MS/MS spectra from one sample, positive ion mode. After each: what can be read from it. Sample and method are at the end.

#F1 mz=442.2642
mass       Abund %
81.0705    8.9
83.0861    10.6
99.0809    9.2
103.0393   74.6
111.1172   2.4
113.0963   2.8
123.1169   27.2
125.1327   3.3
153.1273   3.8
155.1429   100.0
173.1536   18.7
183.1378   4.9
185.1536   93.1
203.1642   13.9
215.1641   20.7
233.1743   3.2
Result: Main product ions: 185.1536 C11H21O2+, 155.1429 C10H19O+. Ion C19H40NO10+, likely [M+NH4]+ of C19H36O10; structure open. (p = 0.86). RT = 621 s

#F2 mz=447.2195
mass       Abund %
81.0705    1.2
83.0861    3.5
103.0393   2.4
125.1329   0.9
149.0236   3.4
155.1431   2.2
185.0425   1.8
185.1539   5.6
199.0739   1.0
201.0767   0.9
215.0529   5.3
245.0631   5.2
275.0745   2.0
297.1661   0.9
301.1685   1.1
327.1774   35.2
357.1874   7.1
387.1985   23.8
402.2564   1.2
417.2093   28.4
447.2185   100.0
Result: Neutral losses: CH2O to 417.2093, C2H4O2 to 387.1985. Ion formula C19H36NaO10+; adduct and structure open. Another ion of the same compound would help confirm this. RT = 622 s

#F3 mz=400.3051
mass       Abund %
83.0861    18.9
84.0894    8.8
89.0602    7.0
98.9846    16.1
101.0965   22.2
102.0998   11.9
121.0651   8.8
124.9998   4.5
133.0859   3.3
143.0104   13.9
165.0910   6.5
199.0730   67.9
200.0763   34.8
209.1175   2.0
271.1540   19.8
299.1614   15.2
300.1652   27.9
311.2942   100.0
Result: Peaks explained: 311.2942 C20H39O2+, 271.1540 C14H23O5+, 165.0910 C10H13O2+, 121.0651 C8H9O+, 101.0965 C6H13O+, 83.0861 C6H11+. Ion C22H42NO5+, likely [M+NH4]+ of C22H38O5; structure open. RT = 622 s

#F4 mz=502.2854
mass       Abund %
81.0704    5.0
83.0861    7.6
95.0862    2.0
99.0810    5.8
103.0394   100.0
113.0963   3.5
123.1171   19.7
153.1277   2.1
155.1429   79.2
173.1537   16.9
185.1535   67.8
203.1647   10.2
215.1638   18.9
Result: Fragments: 215.1638 C12H23O3+, 185.1535 C11H21O2+, 173.1537 C10H21O2+, 155.1429 C10H19O+, 123.1171 C9H15+, 103.0394 C4H7O3+. Ion C21H44NO12+, likely [M+NH4]+ of C21H40O12; structure open. (p = 0.89). RT = 623 s

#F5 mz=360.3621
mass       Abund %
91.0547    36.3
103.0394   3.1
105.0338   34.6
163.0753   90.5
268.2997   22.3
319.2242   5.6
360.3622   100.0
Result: Fragment formulas: 268.2997 C18H38N+, 91.0547 C7H7+. Ion formula C25H46N+; adduct and structure open. RT = 625 s

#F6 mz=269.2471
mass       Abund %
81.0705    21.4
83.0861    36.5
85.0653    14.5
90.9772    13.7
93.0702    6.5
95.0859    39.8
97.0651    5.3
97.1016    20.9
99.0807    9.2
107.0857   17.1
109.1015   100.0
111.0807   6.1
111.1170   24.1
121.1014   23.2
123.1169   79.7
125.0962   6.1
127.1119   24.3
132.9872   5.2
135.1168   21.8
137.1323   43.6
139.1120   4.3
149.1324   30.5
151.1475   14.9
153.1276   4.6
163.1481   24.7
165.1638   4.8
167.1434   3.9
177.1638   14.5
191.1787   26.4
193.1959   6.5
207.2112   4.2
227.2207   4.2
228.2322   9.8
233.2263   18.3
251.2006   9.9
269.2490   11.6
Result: Neutral losses: 2 H2O to 233.2263. Ion C17H33O2+, likely [M+H]+ of C17H32O2; structure open. (p = 0.83). RT = 628 s

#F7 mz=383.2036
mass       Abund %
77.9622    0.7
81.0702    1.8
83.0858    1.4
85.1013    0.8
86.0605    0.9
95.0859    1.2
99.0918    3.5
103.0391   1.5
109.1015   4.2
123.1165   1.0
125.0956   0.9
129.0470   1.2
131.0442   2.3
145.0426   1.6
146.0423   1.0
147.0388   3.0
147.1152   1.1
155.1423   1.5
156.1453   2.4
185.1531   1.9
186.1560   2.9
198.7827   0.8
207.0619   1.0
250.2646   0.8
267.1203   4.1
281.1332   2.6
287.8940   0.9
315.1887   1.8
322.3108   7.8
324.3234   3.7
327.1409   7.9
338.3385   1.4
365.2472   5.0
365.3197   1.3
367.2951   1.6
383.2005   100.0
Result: Neutral losses: C4H8 to 327.1409. RT = 629 s

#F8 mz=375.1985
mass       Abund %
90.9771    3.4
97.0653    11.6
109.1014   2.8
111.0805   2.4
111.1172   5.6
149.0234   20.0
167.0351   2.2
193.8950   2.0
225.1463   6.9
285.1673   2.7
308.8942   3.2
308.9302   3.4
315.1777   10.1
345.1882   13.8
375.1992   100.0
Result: Neutral losses: CH2O to 345.1882, C2H4O2 to 315.1777. Ion C16H32NaO8+, likely [M+Na]+ of C16H32O8; structure open. (p = 0.82). RT = 629 s

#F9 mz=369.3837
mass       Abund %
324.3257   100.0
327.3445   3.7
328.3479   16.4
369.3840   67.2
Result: Neutral losses: C2H7N to 324.3257. Ion formula C23H49N2O+; adduct and structure open. RT = 636 s

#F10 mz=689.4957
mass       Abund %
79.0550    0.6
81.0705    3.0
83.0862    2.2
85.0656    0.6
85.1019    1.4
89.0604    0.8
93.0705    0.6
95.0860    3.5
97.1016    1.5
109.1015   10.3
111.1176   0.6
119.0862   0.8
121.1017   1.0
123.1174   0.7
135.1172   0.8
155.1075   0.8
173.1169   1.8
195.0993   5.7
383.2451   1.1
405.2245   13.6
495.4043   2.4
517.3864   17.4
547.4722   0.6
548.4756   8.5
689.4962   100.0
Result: Best ion formula, uncertain: C39H70NaO8+. RT = 639 s

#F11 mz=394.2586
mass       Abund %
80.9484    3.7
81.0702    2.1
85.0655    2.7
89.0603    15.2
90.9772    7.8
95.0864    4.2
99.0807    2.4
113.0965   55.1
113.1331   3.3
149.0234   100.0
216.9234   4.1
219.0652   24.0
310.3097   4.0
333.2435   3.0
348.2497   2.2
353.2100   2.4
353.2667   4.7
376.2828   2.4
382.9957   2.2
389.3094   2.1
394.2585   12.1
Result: Assigned ions: 149.0234 C8H5O3+, 113.0965 C7H13O+, 95.0864 C7H11+. Ion C22H36NO5+, likely [M+NH4]+ of C22H32O5; structure open. (p = 0.72). RT = 640 s

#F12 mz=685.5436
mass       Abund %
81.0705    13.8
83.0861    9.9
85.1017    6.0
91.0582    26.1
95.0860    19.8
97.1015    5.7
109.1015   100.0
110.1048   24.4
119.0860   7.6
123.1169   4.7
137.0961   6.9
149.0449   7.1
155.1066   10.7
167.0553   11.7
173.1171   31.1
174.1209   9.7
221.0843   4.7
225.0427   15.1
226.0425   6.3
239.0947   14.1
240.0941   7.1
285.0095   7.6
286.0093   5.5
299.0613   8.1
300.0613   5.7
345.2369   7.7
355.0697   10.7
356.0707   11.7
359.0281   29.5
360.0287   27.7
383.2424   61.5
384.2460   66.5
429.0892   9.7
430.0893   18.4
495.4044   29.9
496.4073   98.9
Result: Not annotated. RT = 642 s

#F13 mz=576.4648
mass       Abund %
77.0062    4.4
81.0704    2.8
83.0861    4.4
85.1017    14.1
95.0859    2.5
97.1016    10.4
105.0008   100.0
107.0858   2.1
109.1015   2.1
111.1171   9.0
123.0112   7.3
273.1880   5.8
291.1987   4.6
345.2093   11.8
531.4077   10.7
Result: Neutral losses: C2H7N to 531.4077. Ion C32H66NO5S+, likely [M+NH4]+ of C32H62O5S; structure open. (p = 0.80). RT = 652 s.
Possible structures for C32H62O5S [M+NH4]+ (probability): 0.19 CCCCCCCCCCCCCCOC(=O)CCS(=O)CCC(=O)OCCCCCCCCCCCC (in silico); 0.81 none of these

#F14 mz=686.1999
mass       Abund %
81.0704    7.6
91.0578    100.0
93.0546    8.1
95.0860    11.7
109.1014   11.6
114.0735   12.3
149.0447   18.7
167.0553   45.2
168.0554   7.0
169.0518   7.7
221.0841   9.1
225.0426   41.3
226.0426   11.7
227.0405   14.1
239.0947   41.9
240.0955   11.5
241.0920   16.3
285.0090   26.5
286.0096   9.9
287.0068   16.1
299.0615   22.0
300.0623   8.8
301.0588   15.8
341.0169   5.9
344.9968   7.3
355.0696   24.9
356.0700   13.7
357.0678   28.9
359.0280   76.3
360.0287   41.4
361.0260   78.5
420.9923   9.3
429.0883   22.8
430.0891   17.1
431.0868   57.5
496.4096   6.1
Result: Not annotated. RT = 655 s

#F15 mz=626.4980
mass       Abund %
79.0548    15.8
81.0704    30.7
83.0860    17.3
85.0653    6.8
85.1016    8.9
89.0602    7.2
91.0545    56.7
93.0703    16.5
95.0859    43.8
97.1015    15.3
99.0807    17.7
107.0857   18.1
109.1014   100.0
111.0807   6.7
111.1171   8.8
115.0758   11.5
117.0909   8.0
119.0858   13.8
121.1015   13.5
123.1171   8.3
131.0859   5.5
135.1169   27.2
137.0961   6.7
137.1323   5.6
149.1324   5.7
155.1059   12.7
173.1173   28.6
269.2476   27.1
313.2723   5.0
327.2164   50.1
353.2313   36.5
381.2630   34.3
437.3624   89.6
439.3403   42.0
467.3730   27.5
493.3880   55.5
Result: Best ion formula, uncertain: C36H68NO7+. (p = 0.63). RT = 655 s

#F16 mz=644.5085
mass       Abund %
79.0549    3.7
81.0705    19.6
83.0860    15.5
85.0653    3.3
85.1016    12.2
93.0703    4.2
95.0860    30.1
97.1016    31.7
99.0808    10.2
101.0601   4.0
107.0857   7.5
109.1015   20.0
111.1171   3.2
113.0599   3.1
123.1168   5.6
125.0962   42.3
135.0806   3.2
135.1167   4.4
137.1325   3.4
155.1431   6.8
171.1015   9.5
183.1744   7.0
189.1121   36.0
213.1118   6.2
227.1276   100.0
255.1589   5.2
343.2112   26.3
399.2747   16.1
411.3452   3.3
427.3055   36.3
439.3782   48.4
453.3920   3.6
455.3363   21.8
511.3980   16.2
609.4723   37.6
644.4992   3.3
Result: Neutral losses: H2O + NH3 to 609.4723. Candidate ion formulas, none certain: C36H70NO8+ (score 0.85, explains 96%). Assuming C36H70NO8+: fragment formulas: 609.4723 C36H65O7+, 439.3782 C27H51O4+, 227.1276 C12H19O4+, 125.0962 C8H13O+. RT = 656 s

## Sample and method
Instrument: Q Exactive
Material: standard N-geranyl-L-glutamic acid
Run type: standard
Method: Q Exactive, positive mode, top5 DDA
Project: Pseudonitzschia Cell Extracts 191228
Repository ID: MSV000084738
